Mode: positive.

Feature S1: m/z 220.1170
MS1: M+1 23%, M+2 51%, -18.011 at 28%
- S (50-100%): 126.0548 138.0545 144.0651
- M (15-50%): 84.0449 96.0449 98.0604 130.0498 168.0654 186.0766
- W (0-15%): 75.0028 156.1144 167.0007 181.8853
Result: Ion C9H18NO5+, likely [M+H]+ of C9H17NO5; structure open. Likely class: Organooxygen compounds. Retention 311 s. Collision energy 35.
Peak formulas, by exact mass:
- 186.0766 C8H12NO4+ (CH6O lost)
- 168.0654 C8H10NO3+ (CH8O2 lost)
- 144.0651 C6H10NO3+ (C3H8O2 lost)
- 138.0545 C7H8NO2+ (C2H10O3 lost)
- 130.0498 C5H8NO3+ (C4H10O2 lost)
- 126.0548 C6H8NO2+ (C3H10O3 lost)
- 98.0604 C5H8NO+ (C4H10O4 lost)
- 96.0449 C5H6NO+ (C4H12O4 lost)
- 84.0449 C4H6NO+ (C5H12O4 lost)

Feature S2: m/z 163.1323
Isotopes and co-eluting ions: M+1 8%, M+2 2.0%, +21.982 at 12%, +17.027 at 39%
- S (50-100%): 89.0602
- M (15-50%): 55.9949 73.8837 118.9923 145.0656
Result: The ion is C8H19O3+. Retention 72 s. Collision energy 35.

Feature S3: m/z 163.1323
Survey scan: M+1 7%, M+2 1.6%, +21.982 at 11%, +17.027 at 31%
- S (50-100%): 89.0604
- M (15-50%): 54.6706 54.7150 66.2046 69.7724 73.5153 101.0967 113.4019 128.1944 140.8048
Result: The ion is C8H19O3+. Some main peaks are unassigned, so the spectrum may be mixed. Retention 25 s. Collision energy 35.

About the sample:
Species: Mus musculus
Acquired on: Thermo Q Exactive Orbitrap
Sample metadata: treatment: 13C-glucose infusion of dam for 3 hours; time: embryonic day 15; genotype: wild type dam; material: fetal brain; health: normal pregnancy (euglycemic); chromatography: HILIC; SeQuant ZIC-HILIC (150 x 2.1mm,5um)
Project: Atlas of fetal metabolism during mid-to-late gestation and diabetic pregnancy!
